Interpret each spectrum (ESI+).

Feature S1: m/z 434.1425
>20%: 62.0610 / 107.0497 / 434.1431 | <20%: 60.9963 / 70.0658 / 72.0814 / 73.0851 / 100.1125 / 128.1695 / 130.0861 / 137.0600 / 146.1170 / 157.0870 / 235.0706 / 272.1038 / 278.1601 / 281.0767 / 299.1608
Ion formula probably C19H25NNaO9+. Another ion of the same compound would help confirm this. It comes off at 115 s.
Assigned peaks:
  434.1431: C19H25NNaO9+ precursor
  157.0870: C8H13O3+
  137.0600: C8H9O2+
  130.0861: C6H12NO2+
  107.0497: C7H7O+
  100.1125: C6H14N+
  72.0814: C4H10N+
  70.0658: C4H8N+
  62.0610: C2H8NO+

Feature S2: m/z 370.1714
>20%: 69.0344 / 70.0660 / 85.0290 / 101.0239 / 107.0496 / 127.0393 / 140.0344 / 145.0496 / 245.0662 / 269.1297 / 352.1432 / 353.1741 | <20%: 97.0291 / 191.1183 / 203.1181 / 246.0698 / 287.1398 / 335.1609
Composition C14H28NO10+; not identified further. A better scan would help confirm this. It comes off at 117 s.
Assigned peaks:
  145.0496: C6H9O4+
  127.0393: C6H7O3+
  107.0496: C7H7O+
  101.0239: C4H5O3+
  97.0291: C5H5O2+
  85.0290: C4H5O2+
  69.0344: C4H5O+

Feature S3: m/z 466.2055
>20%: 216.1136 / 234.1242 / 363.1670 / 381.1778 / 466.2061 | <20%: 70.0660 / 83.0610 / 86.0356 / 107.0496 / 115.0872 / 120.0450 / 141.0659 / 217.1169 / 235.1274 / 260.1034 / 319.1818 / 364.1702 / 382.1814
Small ions: 107.0496 C7H7O+, 83.0610 C4H7N2+. No confident formula. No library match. It comes off at 109 s.

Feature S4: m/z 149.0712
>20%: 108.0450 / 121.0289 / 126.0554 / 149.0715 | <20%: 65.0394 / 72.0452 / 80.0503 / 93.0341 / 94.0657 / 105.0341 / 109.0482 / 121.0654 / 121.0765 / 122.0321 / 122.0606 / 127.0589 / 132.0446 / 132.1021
Ion formula probably C8H9N2O+. It comes off at 111 s.

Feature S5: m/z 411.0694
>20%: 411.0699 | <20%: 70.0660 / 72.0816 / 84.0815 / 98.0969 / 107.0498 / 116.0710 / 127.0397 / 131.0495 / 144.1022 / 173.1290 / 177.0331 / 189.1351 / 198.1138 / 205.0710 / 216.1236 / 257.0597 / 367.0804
Small ions: 173.1290 C8H17N2O2+, 144.1022 C7H14NO2+, 131.0495 C9H7O+, 127.0397 C6H7O3+, 116.0710 C5H10NO2+, 107.0498 C7H7O+, 98.0969 C6H12N+, 84.0815 C5H10N+. Often a marker: 84.0815 (lysine or pipecolate immonium); isomers are possible. No confident formula. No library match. It comes off at 111 s.

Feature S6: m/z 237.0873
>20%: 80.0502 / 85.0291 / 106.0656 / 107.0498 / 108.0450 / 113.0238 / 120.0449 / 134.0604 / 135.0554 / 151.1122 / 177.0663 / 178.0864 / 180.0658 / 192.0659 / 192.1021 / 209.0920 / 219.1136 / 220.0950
Ion formula probably C11H13N2O4+. It comes off at 114 s.
Assigned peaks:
  192.0659: C10H10NO3+
  180.0658: C9H10NO3+
  178.0864: C10H12NO2+
  177.0663: C9H9N2O2+
  135.0554: C7H7N2O+
  134.0604: C8H8NO+
  120.0449: C7H6NO+
  113.0238: C5H5O3+
  108.0450: C6H6NO+
  107.0498: C7H7O+
  106.0656: C7H8N+
  85.0291: C4H5O2+
  80.0502: C5H6N+

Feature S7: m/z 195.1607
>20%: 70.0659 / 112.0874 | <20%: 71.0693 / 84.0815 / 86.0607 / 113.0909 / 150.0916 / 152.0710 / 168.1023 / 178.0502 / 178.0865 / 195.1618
Ion formula probably C10H19N4+. It comes off at 108 s.
Assigned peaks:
  195.1618: C10H19N4+ precursor
  112.0874: C5H10N3+
  84.0815: C5H10N+
  70.0659: C4H8N+

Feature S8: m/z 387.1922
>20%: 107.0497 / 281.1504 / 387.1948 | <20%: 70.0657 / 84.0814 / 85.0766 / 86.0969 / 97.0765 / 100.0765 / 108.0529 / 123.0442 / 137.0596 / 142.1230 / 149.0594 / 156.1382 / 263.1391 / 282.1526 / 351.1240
Formula candidates: C21H27N2O5+ 0.59. The first would be C21H26N2O5 as [M+H]+. Under C21H27N2O5+: assigned ions: 281.1504 C14H21N2O4+, 137.0596 C8H9O2+, 107.0497 C7H7O+, 97.0765 C5H9N2+, 86.0969 C5H12N+, 84.0814 C5H10N+, 70.0657 C4H8N+. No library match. It comes off at 117 s.

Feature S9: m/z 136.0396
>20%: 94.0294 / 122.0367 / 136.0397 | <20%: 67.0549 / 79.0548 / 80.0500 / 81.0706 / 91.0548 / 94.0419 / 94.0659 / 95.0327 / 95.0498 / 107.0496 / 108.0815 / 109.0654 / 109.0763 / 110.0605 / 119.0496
Composition C7H6NO2+; not identified further. It comes off at 108 s.

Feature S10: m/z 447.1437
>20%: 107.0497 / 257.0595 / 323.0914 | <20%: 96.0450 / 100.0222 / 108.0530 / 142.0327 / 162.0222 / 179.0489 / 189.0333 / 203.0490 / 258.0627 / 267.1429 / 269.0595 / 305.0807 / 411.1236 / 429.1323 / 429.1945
Ion C18H27N2O9S+, likely [M+H]+ of C18H26N2O9S; structure open. It comes off at 109 s.
Assigned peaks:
  411.1236: C18H23N2O7S+
  323.0914: C11H19N2O7S+
  305.0807: C11H17N2O6S+
  269.0595: C11H13N2O4S+
  267.1429: C15H23O2S+
  257.0595: C10H13N2O4S+
  203.0490: C7H11N2O3S+
  189.0333: C6H9N2O3S+
  179.0489: C5H11N2O3S+
  162.0222: C5H8NO3S+
  142.0327: C6H8NOS+
  107.0497: C7H7O+
  100.0222: C4H6NS+
  96.0450: C5H6NO+

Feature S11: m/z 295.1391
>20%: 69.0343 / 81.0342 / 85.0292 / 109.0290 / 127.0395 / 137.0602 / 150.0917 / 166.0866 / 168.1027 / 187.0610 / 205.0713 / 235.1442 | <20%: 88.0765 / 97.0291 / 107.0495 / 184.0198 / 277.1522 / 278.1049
Small ions: 168.1027 C9H14NO2+, 150.0917 C9H12NO+, 88.0765 C4H10NO+, 85.0292 C4H5O2+, 81.0342 C5H5O+, 69.0343 C4H5O+. No confident formula. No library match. It comes off at 109 s.

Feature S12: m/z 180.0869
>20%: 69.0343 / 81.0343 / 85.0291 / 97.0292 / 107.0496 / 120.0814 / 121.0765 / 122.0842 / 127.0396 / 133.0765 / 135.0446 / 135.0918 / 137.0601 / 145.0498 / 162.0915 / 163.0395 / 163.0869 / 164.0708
Ion formula probably C6H14NO5+. Some main peaks are unassigned, so the spectrum may be mixed. It comes off at 108 s.

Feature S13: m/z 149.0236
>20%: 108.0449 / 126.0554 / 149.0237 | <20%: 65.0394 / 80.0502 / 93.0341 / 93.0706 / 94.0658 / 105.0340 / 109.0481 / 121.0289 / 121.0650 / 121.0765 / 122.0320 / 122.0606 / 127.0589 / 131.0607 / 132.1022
Ion formula probably C8H5O3+. May be an in-source fragment. Some main peaks are unassigned, so the spectrum may be mixed. It comes off at 111 s.

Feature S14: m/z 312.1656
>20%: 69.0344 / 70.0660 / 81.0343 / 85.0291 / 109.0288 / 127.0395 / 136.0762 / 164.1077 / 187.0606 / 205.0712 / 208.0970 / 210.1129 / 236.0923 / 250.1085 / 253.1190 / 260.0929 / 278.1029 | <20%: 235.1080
Composition C12H26NO8+; not identified further. A better scan would help confirm this. It comes off at 108 s.

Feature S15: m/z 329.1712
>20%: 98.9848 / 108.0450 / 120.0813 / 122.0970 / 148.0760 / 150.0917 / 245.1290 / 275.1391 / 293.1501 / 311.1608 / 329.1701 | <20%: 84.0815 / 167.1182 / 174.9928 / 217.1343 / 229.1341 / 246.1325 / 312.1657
Losses from the precursor: H2O to 311.1608, 2 H2O to 293.1501, C6H10O5 to 167.1182. Small ions: 167.1182 C9H15N2O+, 150.0917 C9H12NO+, 148.0760 C9H10NO+, 122.0970 C8H12N+, 120.0813 C8H10N+, 108.0450 C6H6NO+, 84.0815 C5H10N+. Often a marker: 120.0813 (phenylalanine immonium); isomers are possible. No confident formula. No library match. It comes off at 116 s.

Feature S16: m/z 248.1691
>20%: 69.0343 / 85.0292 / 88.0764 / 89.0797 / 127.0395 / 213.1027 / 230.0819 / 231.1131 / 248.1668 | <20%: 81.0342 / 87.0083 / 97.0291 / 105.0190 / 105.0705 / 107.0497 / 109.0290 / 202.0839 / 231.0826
Small ions: 88.0764 C4H10NO+. No confident formula. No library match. It comes off at 115 s.

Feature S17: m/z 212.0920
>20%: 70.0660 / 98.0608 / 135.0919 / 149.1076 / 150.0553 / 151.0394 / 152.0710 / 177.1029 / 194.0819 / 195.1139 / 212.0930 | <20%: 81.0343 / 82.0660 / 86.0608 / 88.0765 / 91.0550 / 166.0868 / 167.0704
Ion formula probably C10H14NO4+. It comes off at 111 s.
Assigned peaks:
  212.0930: C10H14NO4+ precursor
  194.0819: C10H12NO3+
  167.0704: C9H11O3+
  166.0868: C9H12NO2+
  152.0710: C8H10NO2+
  151.0394: C8H7O3+
  150.0553: C8H8NO2+
  98.0608: C5H8NO+
  91.0550: C7H7+
  88.0765: C4H10NO+
  86.0608: C4H8NO+
  82.0660: C5H8N+
  81.0343: C5H5O+
  70.0660: C4H8N+

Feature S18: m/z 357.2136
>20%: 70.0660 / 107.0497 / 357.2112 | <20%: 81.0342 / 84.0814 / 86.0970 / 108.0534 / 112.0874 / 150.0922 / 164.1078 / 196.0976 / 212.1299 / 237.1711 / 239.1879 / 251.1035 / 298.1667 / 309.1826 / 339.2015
Small ions: 164.1078 C10H14NO+, 150.0922 C9H12NO+, 112.0874 C5H10N3+, 107.0497 C7H7O+, 86.0970 C5H12N+, 84.0814 C5H10N+, 81.0342 C5H5O+. Often a marker: 86.0970 (leucine or isoleucine immonium); isomers are possible. No confident formula. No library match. It comes off at 110 s.

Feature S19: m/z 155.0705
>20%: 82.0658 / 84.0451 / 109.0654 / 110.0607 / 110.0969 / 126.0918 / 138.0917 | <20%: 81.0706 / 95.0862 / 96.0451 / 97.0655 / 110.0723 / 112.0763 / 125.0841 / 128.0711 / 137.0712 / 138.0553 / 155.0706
Ion formula probably C8H11O3+. Some main peaks are unassigned, so the spectrum may be mixed. It comes off at 109 s.

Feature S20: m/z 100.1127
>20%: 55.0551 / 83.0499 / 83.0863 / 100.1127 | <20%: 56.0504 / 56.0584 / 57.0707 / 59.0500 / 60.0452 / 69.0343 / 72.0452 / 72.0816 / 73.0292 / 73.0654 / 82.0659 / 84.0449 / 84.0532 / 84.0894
Ion C6H14N+, likely [M+H]+ of C6H13N; structure open. It comes off at 116 s.
Assigned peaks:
  100.1127: C6H14N+ precursor
  83.0863: C6H11+
  72.0816: C4H10N+
  57.0707: C4H9+
  56.0504: C3H6N+
  55.0551: C4H7+

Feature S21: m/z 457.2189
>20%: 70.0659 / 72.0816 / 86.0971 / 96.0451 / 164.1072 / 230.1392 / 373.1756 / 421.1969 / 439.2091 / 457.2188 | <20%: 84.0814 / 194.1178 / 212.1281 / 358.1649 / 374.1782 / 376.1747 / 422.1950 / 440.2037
Ion C21H33N2O9+, likely [M+H]+ of C21H32N2O9; structure open. Likely class: Carboxylic acids and derivatives. A better scan would help confirm this. It comes off at 112 s.
Assigned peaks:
  457.2188: C21H33N2O9+ precursor
  439.2091: C21H31N2O8+
  376.1747: C17H28O9+•
  373.1756: C17H27NO8+•
  358.1649: C17H26O8+•
  230.1392: C11H20NO4+
  194.1178: C11H16NO2+
  164.1072: C10H14NO+
  96.0451: C5H6NO+
  86.0971: C5H12N+
  84.0814: C5H10N+
  72.0816: C4H10N+
  70.0659: C4H8N+
Structure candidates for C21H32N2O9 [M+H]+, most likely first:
  CCC(C)C(NC1(CO)OCC(O)C(O)C1O)C(=O)NC(Cc1ccc(O)cc1)C(=O)O 0.07
  CC(C)CC(NCC(=O)C(O)C(O)C(O)CO)C(=O)NC(Cc1ccc(O)cc1)C(=O)O (in silico) 0.04
  CCC(C)C(NCC(=O)C(O)C(O)C(O)CO)C(=O)NC(Cc1ccc(O)cc1)C(=O)O (in silico) 0.03
  CCC(C)C(NCC1(O)OCC(O)C(O)C1O)C(=O)NC(Cc1ccc(O)cc1)C(=O)O (in silico) 0.03
  other 0.83

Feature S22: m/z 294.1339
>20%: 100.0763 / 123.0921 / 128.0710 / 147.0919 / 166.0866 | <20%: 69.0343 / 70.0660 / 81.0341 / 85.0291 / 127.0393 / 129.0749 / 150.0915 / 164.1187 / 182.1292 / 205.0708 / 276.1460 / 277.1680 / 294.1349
Ion formula probably C15H20NO5+. It comes off at 112 s.
Assigned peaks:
  294.1349: C15H20NO5+ precursor
  166.0866: C9H12NO2+
  150.0915: C9H12NO+
  128.0710: C6H10NO2+
  127.0393: C6H7O3+
  100.0763: C5H10NO+
  85.0291: C4H5O2+
  81.0341: C5H5O+
  70.0660: C4H8N+
  69.0343: C4H5O+

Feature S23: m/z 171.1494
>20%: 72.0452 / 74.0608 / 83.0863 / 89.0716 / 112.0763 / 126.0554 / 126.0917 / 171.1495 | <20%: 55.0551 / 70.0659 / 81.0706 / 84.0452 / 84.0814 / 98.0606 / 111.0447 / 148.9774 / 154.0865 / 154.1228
Ion C9H19N2O+, likely [M+H]+ of C9H18N2O; structure open. It comes off at 111 s.
Assigned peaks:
  171.1495: C9H19N2O+ precursor
  154.1228: C9H16NO+
  126.0917: C7H12NO+
  112.0763: C6H10NO+
  98.0606: C5H8NO+
  89.0716: C3H9N2O+
  84.0814: C5H10N+
  84.0452: C4H6NO+
  83.0863: C6H11+
  81.0706: C6H9+
  74.0608: C3H8NO+
  72.0452: C3H6NO+
  70.0659: C4H8N+
  55.0551: C4H7+

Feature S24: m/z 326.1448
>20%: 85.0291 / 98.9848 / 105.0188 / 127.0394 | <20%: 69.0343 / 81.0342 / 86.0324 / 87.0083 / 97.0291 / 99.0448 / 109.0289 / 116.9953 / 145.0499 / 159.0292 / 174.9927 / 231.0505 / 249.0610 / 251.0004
Ion C12H24NO9+, likely [M+NH4]+ of C12H20O9; structure open. Likely class: Organooxygen compounds. It comes off at 114 s.
Assigned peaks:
  249.0610: C9H13O8+
  231.0505: C9H11O7+
  159.0292: C6H7O5+
  145.0499: C6H9O4+
  127.0394: C6H7O3+
  109.0289: C6H5O2+
  105.0188: C3H5O4+
  99.0448: C5H7O2+
  97.0291: C5H5O2+
  87.0083: C3H3O3+
  85.0291: C4H5O2+
  81.0342: C5H5O+
  69.0343: C4H5O+
Structure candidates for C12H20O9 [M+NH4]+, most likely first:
  CC(C)OC1OC(COC(=O)CC(=O)O)C(O)C(O)C1O (in silico) 0.15
  CCCOC1OC(COC(=O)CC(=O)O)C(O)C(O)C1O (in silico) 0.06
  other 0.79

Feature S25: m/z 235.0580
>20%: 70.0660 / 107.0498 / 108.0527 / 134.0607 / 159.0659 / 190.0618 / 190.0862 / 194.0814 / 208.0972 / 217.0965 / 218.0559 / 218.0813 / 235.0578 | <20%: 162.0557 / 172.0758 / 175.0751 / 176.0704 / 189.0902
Small ions: 159.0659 C7H11O4+, 107.0498 C7H7O+. No confident formula. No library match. It comes off at 116 s.

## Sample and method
Organism: Cyrtopodium glutiniferum
Acquired on: Q Exactive Plus
Preparation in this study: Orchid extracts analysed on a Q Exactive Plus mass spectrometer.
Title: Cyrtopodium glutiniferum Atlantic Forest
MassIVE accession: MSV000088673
